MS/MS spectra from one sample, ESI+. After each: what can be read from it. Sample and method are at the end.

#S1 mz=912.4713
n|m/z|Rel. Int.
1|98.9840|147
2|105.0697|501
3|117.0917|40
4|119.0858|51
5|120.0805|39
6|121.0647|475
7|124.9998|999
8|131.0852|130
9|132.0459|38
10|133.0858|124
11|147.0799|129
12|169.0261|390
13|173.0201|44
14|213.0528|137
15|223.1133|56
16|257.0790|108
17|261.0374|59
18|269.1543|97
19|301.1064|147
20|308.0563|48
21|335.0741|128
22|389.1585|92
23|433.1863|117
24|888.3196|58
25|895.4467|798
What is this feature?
Fragments with one fitting formula: 133.0858 C6H13O3+, 131.0852 C10H11+, 121.0647 C8H9O+, 119.0858 C9H11+, 105.0697 C8H9+. Retention time: 9.0 min.

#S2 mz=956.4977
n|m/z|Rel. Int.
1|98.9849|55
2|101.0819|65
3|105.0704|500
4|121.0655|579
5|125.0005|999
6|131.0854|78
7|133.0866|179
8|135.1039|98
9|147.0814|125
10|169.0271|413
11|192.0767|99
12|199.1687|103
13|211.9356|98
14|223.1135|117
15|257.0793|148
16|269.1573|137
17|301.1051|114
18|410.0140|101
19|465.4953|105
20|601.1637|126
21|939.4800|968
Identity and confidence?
Fragments with one fitting formula: 131.0854 C10H11+, 105.0704 C8H9+, 101.0819 C3H9N4+. Retention time: 9.0 min.

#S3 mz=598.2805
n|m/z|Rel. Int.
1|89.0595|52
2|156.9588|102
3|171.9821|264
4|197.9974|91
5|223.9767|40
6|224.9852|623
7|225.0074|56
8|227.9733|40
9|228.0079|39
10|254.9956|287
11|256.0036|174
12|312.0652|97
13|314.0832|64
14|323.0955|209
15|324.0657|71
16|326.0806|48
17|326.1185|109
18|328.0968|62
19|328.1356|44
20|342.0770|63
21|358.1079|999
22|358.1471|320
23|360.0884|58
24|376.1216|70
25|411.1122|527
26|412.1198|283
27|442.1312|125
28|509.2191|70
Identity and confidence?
Tentative formulas, best first: C31H45NNaO7S+ (score 0.09, explains 100%). Fragments with one fitting formula: 89.0595 C4H9O2+. Retention time: 9.1 min.

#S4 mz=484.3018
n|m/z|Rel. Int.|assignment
1|69.0696|67|C5H9+
2|70.0649|107|C4H8N+
3|83.0852|51|C6H11+
4|84.0441|241|C4H6NO+
5|87.0800|34|
6|89.0593|244|
7|95.0851|76|C7H11+
8|97.0645|36|
9|97.1007|90|C7H13+
10|101.0705|75|C4H9N2O+
11|112.0754|62|C6H10NO+
12|116.0704|31|
13|121.1011|37|
14|130.0495|790|C5H8NO3+
15|133.0855|142|
16|140.0704|41|C7H10NO2+
17|147.0761|999|C5H11N2O3+
18|151.0953|35|
19|157.0968|101|C7H13N2O2+
20|158.0810|80|C7H12NO3+
21|163.1480|76|C12H19+
22|177.1126|33|
23|181.1586|90|C12H21O+
24|195.1221|45|C8H19O5+
25|239.1483|37|
26|269.1133|157|C12H17N2O5+
27|283.1749|146|C12H27O7+
28|286.1398|558|C12H20N3O5+ loss of C12H22O2
What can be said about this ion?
Best ion formula, uncertain: C24H42N3O7+. Retention time: 9.1 min.

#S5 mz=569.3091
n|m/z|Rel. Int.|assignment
1|81.0339|48|C5H5O+
2|81.0698|145|C6H9+
3|83.0855|111|C6H11+
4|89.0598|103|C4H9O2+
5|95.0853|132|C7H11+
6|97.1013|78|C7H13+
7|98.9842|157|H4O4P+
8|103.9274|35|
9|105.0699|59|C8H9+
10|109.1010|93|C8H13+
11|123.1167|42|C9H15+
12|125.0004|34|
13|133.0855|51|C6H13O3+
14|133.8393|35|
15|155.0105|999|C3H8O5P+
16|317.0658|70|
17|327.2906|716|C20H39O3+
18|327.3309|59|
19|401.0383|35|
20|439.6591|37|
What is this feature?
Likely the lipid LPI 17:0 (C26H51O12P, [M+H-H2O]+). Retention time: 9.1 min.

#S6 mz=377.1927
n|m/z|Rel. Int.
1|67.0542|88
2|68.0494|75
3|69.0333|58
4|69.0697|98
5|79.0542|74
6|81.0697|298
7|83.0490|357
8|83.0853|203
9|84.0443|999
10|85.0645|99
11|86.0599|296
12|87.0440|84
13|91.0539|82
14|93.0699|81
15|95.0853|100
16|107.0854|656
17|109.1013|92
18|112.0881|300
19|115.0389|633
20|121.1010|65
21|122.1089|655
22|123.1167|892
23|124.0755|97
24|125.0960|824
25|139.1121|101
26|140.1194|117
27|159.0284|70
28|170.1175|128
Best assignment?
Tentative formulas, best first: C16H29N2O8+ (score 0.55, explains 100%). Top candidate: [M+H]+ of C16H28N2O8. Under C16H29N2O8+: fragment formulas: 170.1175 C9H16NO2+, 159.0284 C6H7O5+, 139.1121 C9H15O+, 125.0960 C8H13O+, 124.0755 C7H10NO+, 123.1167 C9H15+, 121.1010 C9H13+, 115.0389 C5H7O3+, 109.1013 C8H13+, 107.0854 C8H11+, 95.0853 C7H11+, 93.0699 C7H9+, 91.0539 C7H7+, 87.0440 C4H7O2+, 86.0599 C4H8NO+, 85.0645 C5H9O+, 84.0443 C4H6NO+, 83.0853 C6H11+, 83.0490 C5H7O+, 81.0697 C6H9+, 79.0542 C6H7+, 69.0697 C5H9+, 69.0333 C4H5O+, 68.0494 C4H6N+, 67.0542 C5H7+. Retention time: 9.2 min.

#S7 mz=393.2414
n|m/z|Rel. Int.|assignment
1|67.0540|105|C5H7+
2|69.0696|112|C5H9+
3|71.0853|74|C5H11+
4|81.0696|189|C6H9+
5|83.0853|139|C6H11+
6|85.1010|22|
7|89.0593|20|
8|95.0853|291|C7H11+
9|97.1009|75|C7H13+
10|98.9839|346|H4O4P+
11|109.1010|137|C8H13+
12|111.1171|23|
13|123.1166|55|C9H15+
14|137.1322|18|
15|155.0103|999|C3H8O5P+
16|195.1216|13|
17|376.2581|12|
Which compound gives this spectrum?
The ion is C19H38O6P+. Retention time: 9.2 min.

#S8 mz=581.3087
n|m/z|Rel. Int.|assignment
1|81.0332|57|C5H5O+
2|81.0696|103|C6H9+
3|83.0853|105|C6H11+
4|85.0642|30|
5|89.0595|47|C4H9O2+
6|93.0698|35|
7|95.0853|149|C7H11+
8|97.1010|71|C7H13+
9|98.9839|215|H4O4P+
10|107.0858|34|
11|109.0278|36|
12|109.1009|82|C8H13+
13|111.1174|42|C8H15+
14|120.0173|34|
15|121.1007|60|C9H13+
16|135.1166|77|C10H15+
17|149.1326|42|C11H17+
18|155.0104|999|C3H8O5P+
19|177.1635|41|C13H21+
20|199.1700|35|
21|225.0150|28|
22|240.7491|30|
23|247.2436|112|
24|265.2536|156|C18H33O+
25|317.0641|53|
26|319.0919|31|
27|339.2908|810|
28|427.3082|37|
What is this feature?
A weak lead: LPI 18:1, C27H51O12P, [M+H-H2O]+. Retention time: 9.2 min.

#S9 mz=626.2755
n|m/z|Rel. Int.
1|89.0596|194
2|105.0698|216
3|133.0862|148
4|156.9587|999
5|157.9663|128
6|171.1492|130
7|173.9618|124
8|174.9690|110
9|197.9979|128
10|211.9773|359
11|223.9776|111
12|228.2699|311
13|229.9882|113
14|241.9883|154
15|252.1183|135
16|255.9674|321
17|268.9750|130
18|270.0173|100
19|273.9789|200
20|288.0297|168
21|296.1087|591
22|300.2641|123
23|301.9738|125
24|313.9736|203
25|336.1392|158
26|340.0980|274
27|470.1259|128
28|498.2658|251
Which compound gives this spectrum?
Fragments with one fitting formula: 171.1492 C9H19N2O+, 133.0862 C6H13O3+, 105.0698 C8H9+, 89.0596 C4H9O2+. Possible markers: 89.0596 (polyethylene glycol unit). Retention time: 9.2 min.

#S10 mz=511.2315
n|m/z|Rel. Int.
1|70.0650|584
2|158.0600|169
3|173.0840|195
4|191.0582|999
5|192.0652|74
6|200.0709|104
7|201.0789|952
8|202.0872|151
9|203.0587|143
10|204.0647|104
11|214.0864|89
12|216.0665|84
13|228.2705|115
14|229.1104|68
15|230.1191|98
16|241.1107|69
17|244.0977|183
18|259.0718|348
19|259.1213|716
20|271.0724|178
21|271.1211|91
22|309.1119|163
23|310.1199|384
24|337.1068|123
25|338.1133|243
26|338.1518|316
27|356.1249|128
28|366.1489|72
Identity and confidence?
Fragments with one fitting formula: 70.0650 C4H8N+. Possible markers: 70.0650 (proline immonium). Retention time: 9.2 min.

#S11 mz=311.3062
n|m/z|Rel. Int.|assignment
1|67.0542|90|C5H7+
2|69.0445|68|C3H5N2+
3|69.0696|63|C5H9+
4|71.0855|67|C5H11+
5|75.0438|48|
6|81.0699|114|C6H9+
7|83.0605|46|C4H7N2+
8|83.0854|70|C6H11+
9|91.0541|87|C7H7+
10|95.0854|90|C7H11+
11|111.0553|324|
12|125.1066|63|C7H13N2+ loss of C12H26O
13|143.1178|159|C7H15N2O+ loss of C12H24
14|209.1182|198|
15|219.0945|45|
16|272.8665|52|
17|311.3072|999|precursor
Best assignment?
Best ion formula, uncertain: C19H39N2O+. Retention time: 9.3 min.
Chance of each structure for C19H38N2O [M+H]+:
  [(Z)-octadec-9-enyl]urea, CCCCCCCCC=CCCCCCCCCNC(N)=O (0.12)
  N'-methyloctadec-9-enehydrazide, CCCCCCCCC=CCCCCCCCC(=O)NNC (0.05)
  something else (0.83)

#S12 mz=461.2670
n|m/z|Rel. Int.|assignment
1|67.0540|147|C5H7+
2|69.0696|238|C5H9+
3|79.0541|66|C6H7+
4|81.0695|179|C6H9+
5|83.0852|143|C6H11+
6|89.0588|22|
7|93.0694|70|C7H9+
8|95.0853|259|C7H11+
9|97.1009|87|C7H13+
10|98.9839|433|H4O4P+
11|107.0855|63|C8H11+
12|109.1008|117|C8H13+
13|121.1010|124|C9H13+
14|123.1169|36|
15|135.1166|120|C10H15+
16|136.9997|932|C3H6O4P+
17|137.0785|24|
18|149.1324|35|
19|155.0103|999|C3H8O5P+
20|163.1479|34|
21|193.0261|226|C6H10O5P+
22|211.0369|237|C6H12O6P+
23|233.2272|45|C17H29+
24|251.2372|70|C17H31O+
25|320.2277|27|
26|325.2746|492|C20H37O3+ loss of C3H5O4P
27|455.1125|28|
Annotation?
Best ion formula, uncertain: C23H42O7P+. This ion alone may not settle the call. Retention time: 9.3 min.

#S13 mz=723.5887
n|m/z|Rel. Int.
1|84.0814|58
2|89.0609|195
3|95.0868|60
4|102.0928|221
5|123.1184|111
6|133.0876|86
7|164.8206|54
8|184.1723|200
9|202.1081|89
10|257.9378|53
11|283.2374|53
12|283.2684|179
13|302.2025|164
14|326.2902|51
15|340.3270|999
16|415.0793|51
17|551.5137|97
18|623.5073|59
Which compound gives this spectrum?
Best ion formula, uncertain: C42H79N2O7+. This scan alone may not settle the call. Much of the strong signal is not assigned to this ion. Retention time: 9.3 min.

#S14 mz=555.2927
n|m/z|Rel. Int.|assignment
1|81.0335|39|
2|81.0698|101|C6H9+
3|83.0855|75|C6H11+
4|85.1010|18|
5|95.0855|141|C7H11+
6|97.1012|53|C7H13+
7|98.9841|190|H4O4P+
8|109.0284|25|
9|109.1011|71|C8H13+
10|111.1168|18|
11|123.1168|35|
12|137.1323|19|
13|151.1484|10|
14|155.0104|999|C3H8O5P+
15|221.2262|13|
16|239.2370|15|
17|243.0275|18|
18|313.2300|11|
19|313.2739|767|C19H37O3+
20|317.0633|60|C9H18O10P+
21|383.2777|11|
22|393.2402|66|C19H38O6P+ loss of C6H10O5
23|401.2900|55|C22H41O6+ loss of C3H7O5P
Which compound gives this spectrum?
Likely the lipid LPI 16:0 (C25H49O12P, [M+H-H2O]+). Retention time: 9.3 min.

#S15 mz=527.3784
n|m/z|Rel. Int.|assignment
1|71.0854|123|C5H11+
2|81.0336|57|C5H5O+
3|81.0699|146|C6H9+
4|83.0855|43|C6H11+
5|87.0439|60|C4H7O2+
6|89.0596|825|C4H9O2+
7|90.0629|65|
8|95.0854|131|C7H11+
9|97.1011|104|C7H13+
10|98.9841|212|
11|109.0281|43|C6H5O2+
12|109.1010|76|C8H13+
13|111.1169|44|C8H15+
14|123.1166|68|C9H15+
15|133.0859|479|C6H13O3+
16|134.0887|49|
17|137.1325|48|C10H17+
18|155.0103|999|
19|177.1123|48|C8H17O4+
20|184.1770|43|
21|285.2426|813|C17H33O3+
22|285.2788|53|C18H37O2+
23|295.1027|30|
24|317.0620|64|
25|327.2004|121|C14H31O8+
26|328.2040|126|
27|365.2082|70|
28|373.2597|42|
Best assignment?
Best ion formula, uncertain: C26H55O10+. This ion alone may not settle the call. Retention time: 9.3 min.

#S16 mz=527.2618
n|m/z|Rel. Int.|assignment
1|71.0854|39|
2|81.0333|42|C5H5O+
3|81.0697|122|C6H9+
4|83.0854|45|C6H11+
5|85.1012|19|
6|89.0596|100|C4H9O2+
7|90.0631|13|
8|95.0854|92|C7H11+
9|97.1011|103|C7H13+
10|98.9840|179|H4O4P+
11|99.0443|14|
12|109.0285|26|
13|109.1010|58|C8H13+
14|111.1168|42|C8H15+
15|123.1166|56|C9H15+
16|133.0855|57|C6H13O3+
17|134.0891|12|
18|137.1324|30|
19|155.0101|999|C3H8O5P+
20|243.0255|18|
21|285.2423|774|C17H33O3+
22|317.0627|52|C9H18O10P+
23|327.2007|25|
24|328.2047|22|
25|355.2486|14|
26|365.2076|75|C17H34O6P+ loss of C6H10O5
27|373.2581|47|C20H37O6+ loss of C3H7O5P
28|509.2452|13|
Identity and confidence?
A weak lead: LPI 14:0, C23H45O12P, [M+H-H2O]+. Retention time: 9.4 min.

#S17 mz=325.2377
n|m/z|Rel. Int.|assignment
1|67.0541|661|C5H7+
2|69.0697|650|C5H9+
3|71.0854|773|C5H11+
4|79.0541|212|C6H7+
5|81.0698|999|C6H9+
6|83.0854|389|C6H11+
7|91.0541|116|C7H7+
8|93.0698|304|C7H9+
9|95.0854|515|C7H11+
10|97.0647|72|C6H9O+
11|97.1011|191|C7H13+
12|105.0696|59|C8H9+
13|107.0854|146|C8H11+
14|109.1011|300|C8H13+
15|111.0806|84|C7H11O+
16|121.1012|267|C9H13+
17|123.1169|266|C9H15+
18|133.0647|94|C9H9O+ loss of C10H24O3
19|135.1168|203|C10H15+ loss of C9H18O4
20|147.0802|55|C10H11O+ loss of C9H22O3
21|149.1325|100|C11H17+ loss of C8H16O4
22|154.1227|117|
23|167.1066|88|C10H15O2+ loss of C9H18O2
24|171.1493|68|
25|185.1174|130|C10H17O3+ loss of C9H16O
26|187.0391|131|
27|269.1313|74|
28|325.2353|77|precursor
Annotation?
Likely formula C19H32O4 ([M+H]+, ion C19H33O4+). Retention time: 9.4 min.

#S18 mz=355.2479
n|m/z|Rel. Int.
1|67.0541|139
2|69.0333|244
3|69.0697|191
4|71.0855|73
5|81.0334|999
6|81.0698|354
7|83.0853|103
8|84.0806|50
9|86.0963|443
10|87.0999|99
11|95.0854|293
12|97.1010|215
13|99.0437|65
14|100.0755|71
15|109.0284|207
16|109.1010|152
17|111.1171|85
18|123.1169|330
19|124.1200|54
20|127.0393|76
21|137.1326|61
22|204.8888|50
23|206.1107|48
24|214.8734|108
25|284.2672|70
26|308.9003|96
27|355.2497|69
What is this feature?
Fragments with one fitting formula: 137.1326 C10H17+, 127.0393 C6H7O3+, 123.1169 C9H15+, 111.1171 C8H15+, 109.1010 C8H13+, 109.0284 C6H5O2+, 100.0755 C5H10NO+, 99.0437 C5H7O2+, 97.1010 C7H13+, 95.0854 C7H11+, 86.0963 C5H12N+, 84.0806 C5H10N+, 83.0853 C6H11+, 81.0698 C6H9+, 81.0334 C5H5O+, 71.0855 C5H11+, 69.0697 C5H9+, 69.0333 C4H5O+, 67.0541 C5H7+. Possible markers: 86.0963 (leucine or isoleucine immonium). Retention time: 9.4 min.

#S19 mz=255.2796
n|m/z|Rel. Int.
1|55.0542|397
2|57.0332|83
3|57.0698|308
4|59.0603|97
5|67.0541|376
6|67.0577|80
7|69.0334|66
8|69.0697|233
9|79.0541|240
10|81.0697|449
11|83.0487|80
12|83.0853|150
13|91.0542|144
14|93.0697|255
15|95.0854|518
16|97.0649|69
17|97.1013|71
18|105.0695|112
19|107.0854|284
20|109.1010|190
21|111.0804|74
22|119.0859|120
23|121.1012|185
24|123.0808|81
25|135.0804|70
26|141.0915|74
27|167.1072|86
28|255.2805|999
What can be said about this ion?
Tentative formulas, best first: C16H35N2+ (score 0.54, explains 87%). Top candidate: [M+H]+ of C16H34N2. Under C16H35N2+: fragments: 121.1012 C9H13+, 109.1010 C8H13+, 107.0854 C8H11+, 97.1013 C7H13+, 95.0854 C7H11+, 93.0697 C7H9+, 83.0853 C6H11+, 81.0697 C6H9+, 79.0541 C6H7+, 69.0697 C5H9+, 67.0541 C5H7+, 59.0603 C2H7N2+, 57.0698 C4H9+, 55.0542 C4H7+. Retention time: 9.5 min.

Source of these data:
Species: Streptomyces coelicolor
MS platform: Orbitrap ID-X
Extract: butanol
Method: Orbitrap ID-X LC-MS/MS
Study: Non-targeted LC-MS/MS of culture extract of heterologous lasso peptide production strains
Keywords: Lasso Peptides, Heterologous Production, Natural Products
